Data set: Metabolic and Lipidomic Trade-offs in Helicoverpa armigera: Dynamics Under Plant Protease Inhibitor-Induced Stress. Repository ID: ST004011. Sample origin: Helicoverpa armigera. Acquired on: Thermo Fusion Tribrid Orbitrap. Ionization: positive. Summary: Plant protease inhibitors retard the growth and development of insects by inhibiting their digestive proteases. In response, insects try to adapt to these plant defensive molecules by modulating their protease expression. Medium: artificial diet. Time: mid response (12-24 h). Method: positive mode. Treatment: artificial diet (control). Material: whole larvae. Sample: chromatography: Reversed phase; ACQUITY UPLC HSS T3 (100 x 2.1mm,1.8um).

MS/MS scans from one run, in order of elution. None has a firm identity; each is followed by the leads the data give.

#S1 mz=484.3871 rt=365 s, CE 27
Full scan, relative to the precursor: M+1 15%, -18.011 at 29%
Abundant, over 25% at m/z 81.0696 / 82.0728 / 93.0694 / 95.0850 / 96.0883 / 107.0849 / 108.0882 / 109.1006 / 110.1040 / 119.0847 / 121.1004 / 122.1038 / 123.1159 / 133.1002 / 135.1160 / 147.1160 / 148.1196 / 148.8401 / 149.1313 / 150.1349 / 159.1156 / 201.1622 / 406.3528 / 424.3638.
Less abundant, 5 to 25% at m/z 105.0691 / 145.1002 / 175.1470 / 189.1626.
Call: C32H51O3+; most likely C32H50O3 as [M+H]+. No structure assigned. Class: Prenol lipids. What was isolated is the M+1 isotope of that ion.

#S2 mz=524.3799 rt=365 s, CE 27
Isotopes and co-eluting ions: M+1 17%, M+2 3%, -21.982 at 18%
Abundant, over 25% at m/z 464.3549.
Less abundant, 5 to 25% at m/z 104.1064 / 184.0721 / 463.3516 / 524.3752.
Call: Ion formula C32H52NaO4+; adduct and structure open. What was isolated is the M+1 isotope of that ion.

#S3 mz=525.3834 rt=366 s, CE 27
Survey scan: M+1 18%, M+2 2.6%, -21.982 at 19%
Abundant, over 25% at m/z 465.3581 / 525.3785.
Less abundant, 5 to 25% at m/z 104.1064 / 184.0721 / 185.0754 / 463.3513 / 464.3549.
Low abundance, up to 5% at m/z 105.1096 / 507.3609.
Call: Ion formula C32H52NaO4+; adduct and structure open. What was isolated is the M+2 isotope of that ion.

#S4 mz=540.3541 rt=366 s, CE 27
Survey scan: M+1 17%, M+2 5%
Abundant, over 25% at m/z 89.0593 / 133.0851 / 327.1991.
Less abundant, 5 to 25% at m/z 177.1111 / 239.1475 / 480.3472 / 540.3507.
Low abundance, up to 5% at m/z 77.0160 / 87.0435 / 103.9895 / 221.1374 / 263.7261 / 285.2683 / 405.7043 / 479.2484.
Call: Tentative formulas, best first: C29H50NO8+, score 0.62. If C29H50NO8+: fragments: 327.1991 C14H31O8+, 239.1475 C10H23O6+.

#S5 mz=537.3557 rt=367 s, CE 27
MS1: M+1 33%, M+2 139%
Abundant, over 25% at m/z 477.3306 [C30H46NaO3+ loss of C2H4O2].
Less abundant, 5 to 25% at m/z 447.3199 [C29H44NaO2+ loss of C3H6O3] / 459.3203 [C30H44NaO2+ loss of C2H6O3] / 537.3517 [C32H50NaO5+ (precursor)].
Call: Ion formula probably C32H50NaO5+.
Candidates for C32H50O5 [M+Na]+, with the chance of each: Alisol B 23-acetate, CC(=O)OC(CC(C)C1=C2CC(O)C3C4(C)CCC(=O)C(C)(C)C4CCC3(C)C2(C)CC1)C1OC1(C)C, p=37%; Integracide B, C=C(CCC(C)C1CC=C2C3=C(C(O)C(OC(C)=O)C21C)C1(C)CC(O)C(O)C(C)(C)C1CC3)C(C)C, p=9%; none of these, p=54%

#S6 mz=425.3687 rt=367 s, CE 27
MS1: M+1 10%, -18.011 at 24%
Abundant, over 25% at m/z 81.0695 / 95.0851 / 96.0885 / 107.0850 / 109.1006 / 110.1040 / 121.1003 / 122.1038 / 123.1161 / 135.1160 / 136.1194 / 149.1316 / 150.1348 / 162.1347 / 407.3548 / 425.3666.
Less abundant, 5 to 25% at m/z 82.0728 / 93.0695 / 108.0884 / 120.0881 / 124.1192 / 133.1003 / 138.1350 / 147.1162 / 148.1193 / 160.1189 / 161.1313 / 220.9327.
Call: Neutral losses: H2O to 407.3548. Low-mass fragments fit 161.1313 C12H17+, 149.1316 C11H17+, 147.1162 C11H15+, 135.1160 C10H15+, 133.1003 C10H13+, 123.1161 C9H15+, 121.1003 C9H13+, 109.1006 C8H13+, 107.0850 C8H11+, 95.0851 C7H11+, 93.0695 C7H9+, 81.0695 C6H9+.

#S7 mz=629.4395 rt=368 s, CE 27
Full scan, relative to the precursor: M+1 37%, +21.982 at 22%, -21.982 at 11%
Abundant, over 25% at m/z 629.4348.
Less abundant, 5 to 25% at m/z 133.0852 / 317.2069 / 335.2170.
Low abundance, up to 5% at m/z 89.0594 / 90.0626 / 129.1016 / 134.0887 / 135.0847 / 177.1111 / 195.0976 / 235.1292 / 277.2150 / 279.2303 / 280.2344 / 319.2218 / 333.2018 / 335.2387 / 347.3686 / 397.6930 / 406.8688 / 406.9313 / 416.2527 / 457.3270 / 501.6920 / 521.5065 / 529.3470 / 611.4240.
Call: Neutral losses: H2O to 611.4240. Low-mass fragments fit 133.0852 C6H13O3+, 129.1016 C6H13N2O+, 89.0594 C4H9O2+. Commonly read as 133.0852 (polyethylene glycol unit), 89.0594 (polyethylene glycol unit), though other structures fit.

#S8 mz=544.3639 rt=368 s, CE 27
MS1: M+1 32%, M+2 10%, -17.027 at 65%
Abundant, over 25% at m/z 133.1004 [C10H13+].
Less abundant, 5 to 25% at m/z 127.0747 [C7H11O2+] / 147.0794 [C10H11O+] / 153.0901 [C9H13O2+] / 171.1005 [C9H15O3+] / 213.1470 [C12H21O3+] / 485.2592.
Low abundance, up to 5% at m/z 91.0537 / 146.9808 / 149.0950 / 231.1577.
Call: Ion formula probably C32H50NO6+.

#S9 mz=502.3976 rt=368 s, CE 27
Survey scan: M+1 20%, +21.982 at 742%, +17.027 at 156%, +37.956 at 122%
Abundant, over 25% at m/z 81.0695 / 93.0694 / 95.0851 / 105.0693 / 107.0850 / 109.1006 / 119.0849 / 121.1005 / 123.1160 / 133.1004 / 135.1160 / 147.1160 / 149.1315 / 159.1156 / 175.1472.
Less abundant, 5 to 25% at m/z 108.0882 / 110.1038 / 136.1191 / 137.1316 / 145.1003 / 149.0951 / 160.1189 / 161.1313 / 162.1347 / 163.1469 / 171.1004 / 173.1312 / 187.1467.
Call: Ion formula C32H53O4+; adduct and structure open. Class: Prenol lipids. What was isolated is the M+1 isotope of that ion.

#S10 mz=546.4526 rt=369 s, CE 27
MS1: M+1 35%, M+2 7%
Abundant, over 25% at m/z 81.0695 [C6H9+] / 95.0851 [C7H11+] / 104.1064 / 107.0851 [C8H11+] / 109.1007 [C8H13+] / 121.1006 [C9H13+] / 123.1161 [C9H15+] / 133.1004 [C10H13+] / 134.1035 / 135.1160 [C10H15+] / 146.9808 / 147.1160 [C11H15+] / 149.1316 [C11H17+] / 159.1158 [C12H15+] / 161.1314 [C12H17+] / 175.1468 [C13H19+] / 487.2766.
Less abundant, 5 to 25% at m/z 93.0693 [C7H9+] / 119.0847 [C9H11+] / 145.1002 [C11H13+] / 157.0999 [C12H13+] / 163.1472 [C12H19+] / 173.1314 [C13H17+] / 187.1470 [C14H19+] / 189.1626 [C14H21+] / 203.1779 [C15H23+] / 213.1623 [C16H21+] / 215.1780 [C16H23+].
Call: Ion formula probably C34H60NO4+.

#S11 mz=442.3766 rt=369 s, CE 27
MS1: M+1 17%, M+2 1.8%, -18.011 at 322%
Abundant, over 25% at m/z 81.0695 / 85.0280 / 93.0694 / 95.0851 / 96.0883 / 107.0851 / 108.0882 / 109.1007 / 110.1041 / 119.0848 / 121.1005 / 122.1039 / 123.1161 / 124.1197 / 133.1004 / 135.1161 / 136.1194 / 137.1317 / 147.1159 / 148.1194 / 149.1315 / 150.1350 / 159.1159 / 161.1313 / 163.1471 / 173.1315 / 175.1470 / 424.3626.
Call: Ion formula C30H49O2+; adduct and structure open. What was isolated is the M+1 isotope of that ion.

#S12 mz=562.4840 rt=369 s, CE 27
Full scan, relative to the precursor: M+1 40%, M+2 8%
Abundant, over 25% at m/z 284.2929 [C18H38NO+] / 562.4794 [C35H64NO4+ (precursor)].
Less abundant, 5 to 25% at m/z 219.1730 [C15H23O+].
Low abundance, up to 5% at m/z 87.0436 / 302.3042 / 305.2091 [C19H29O3+].
Call: Ion formula probably C35H64NO4+. A better scan would help confirm this.

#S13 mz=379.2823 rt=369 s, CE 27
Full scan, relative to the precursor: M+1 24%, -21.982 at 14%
Abundant, over 25% at m/z 379.2795 [C21H40NaO4+ (precursor)].
Less abundant, 5 to 25% at m/z 89.0592 / 95.0850 [C7H11+] / 109.1005 [C8H13+] / 133.0851 / 232.8373.
Low abundance, up to 5% at m/z 75.0911 / 89.0014 / 99.8728 / 110.0985 / 235.7995.
Call: Ion formula probably C21H40NaO4+.

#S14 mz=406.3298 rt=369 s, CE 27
Abundant, over 25% at m/z 360.3213 [C22H43NNaO+ loss of CH2O2] / 406.3259 [C23H45NNaO3+ (precursor)].
Less abundant, 5 to 25% at m/z 81.0696 [C6H9+] / 95.0852 [C7H11+] / 107.0850 [C8H11+] / 109.1006 [C8H13+] / 119.0848 [C9H11+] / 121.1005 [C9H13+] / 133.1001 [C10H13+] / 135.1161 [C10H15+] / 159.1160 [C12H15+] / 160.1196 / 266.1706 [C13H25NNaO3+].
Low abundance, up to 5% at m/z 123.1159 [C9H15+] / 145.1002 [C11H13+] / 146.1034 / 147.1157 [C11H15+] / 149.1313 [C11H17+] / 150.1347 / 161.1313 [C12H17+] / 163.1469 [C12H19+] / 173.1311 [C13H17+] / 174.1345 / 175.1467 [C13H19+] / 199.1463 [C15H19+] / 201.1624 / 282.2275 / 296.2437.
Call: C23H45NNaO3+; most likely C23H45NO3 as [M+Na]+. No structure assigned. Another ion of the same compound would help confirm this. The spectrum may be mixed.

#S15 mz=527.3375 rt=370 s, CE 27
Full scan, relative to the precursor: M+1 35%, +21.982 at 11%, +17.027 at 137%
Abundant, over 25% at m/z 133.1004 [C10H13+].
Less abundant, 5 to 25% at m/z 89.0593 / 91.0538 [C7H7+].
Low abundance, up to 5% at m/z 147.0795 / 153.0901 / 285.2965.
Call: C32H47O6+; most likely C32H46O6 as [M+H]+. No structure assigned.

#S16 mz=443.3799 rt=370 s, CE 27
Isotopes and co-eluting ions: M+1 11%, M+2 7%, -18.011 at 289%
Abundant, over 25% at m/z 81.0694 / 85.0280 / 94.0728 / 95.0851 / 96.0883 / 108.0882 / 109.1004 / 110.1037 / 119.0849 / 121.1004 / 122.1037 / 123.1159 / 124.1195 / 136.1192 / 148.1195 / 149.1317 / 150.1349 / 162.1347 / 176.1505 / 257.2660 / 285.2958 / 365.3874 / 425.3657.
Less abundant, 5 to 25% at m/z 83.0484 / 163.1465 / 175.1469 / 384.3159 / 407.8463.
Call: Ion formula probably C30H49O2+. What was isolated is the M+2 isotope of that ion.

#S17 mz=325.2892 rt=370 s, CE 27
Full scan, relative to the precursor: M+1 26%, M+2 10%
Abundant, over 25% at m/z 81.0693 [C6H9+] / 95.0849 [C7H11+] / 107.0847 [C8H11+] / 109.1006 [C8H13+] / 119.0849 [C9H11+] / 121.1002 [C9H13+] / 123.1159 [C9H15+] / 135.1160 [C10H15+] / 137.1316 [C10H17+] / 147.1157 [C11H15+] / 161.1313 [C12H17+] / 173.1314 [C13H17+] / 175.1468 [C13H19+] / 187.1466 [C14H19+] / 201.1622 [C15H21+] / 215.1782 [C16H23+] / 293.2083 / 325.2880 [C24H37+ (precursor)].
Less abundant, 5 to 25% at m/z 93.0693 [C7H9+] / 97.1004 [C7H13+] / 133.1005 [C10H13+] / 149.1316 [C11H17+] / 159.1160 [C12H15+] / 189.1625 [C14H21+] / 209.1155 / 216.1652 / 229.1943 [C17H25+ loss of C7H12] / 243.9439.
Call: Ion formula C24H37+; adduct and structure open. A better scan would help confirm this.

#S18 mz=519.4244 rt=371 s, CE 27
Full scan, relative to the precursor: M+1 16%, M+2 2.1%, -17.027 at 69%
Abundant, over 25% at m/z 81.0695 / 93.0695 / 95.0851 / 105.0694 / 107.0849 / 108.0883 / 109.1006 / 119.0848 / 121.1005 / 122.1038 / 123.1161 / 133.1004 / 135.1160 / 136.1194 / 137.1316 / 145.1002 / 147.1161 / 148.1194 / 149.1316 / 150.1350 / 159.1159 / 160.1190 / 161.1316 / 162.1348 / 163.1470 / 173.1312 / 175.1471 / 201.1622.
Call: C32H56NO4+; most likely C32H52O4 as [M+NH4]+. No structure assigned. What was isolated is the M+1 isotope of that ion.

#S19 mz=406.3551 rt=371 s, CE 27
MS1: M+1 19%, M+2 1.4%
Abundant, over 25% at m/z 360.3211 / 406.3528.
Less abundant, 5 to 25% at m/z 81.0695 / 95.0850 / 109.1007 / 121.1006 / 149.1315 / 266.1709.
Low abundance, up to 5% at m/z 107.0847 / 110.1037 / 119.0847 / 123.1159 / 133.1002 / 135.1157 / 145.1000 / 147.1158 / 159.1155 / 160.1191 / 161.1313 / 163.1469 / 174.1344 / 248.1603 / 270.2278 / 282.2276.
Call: Ion formula C30H45+; adduct and structure open. What was isolated is the M+1 isotope of that ion.
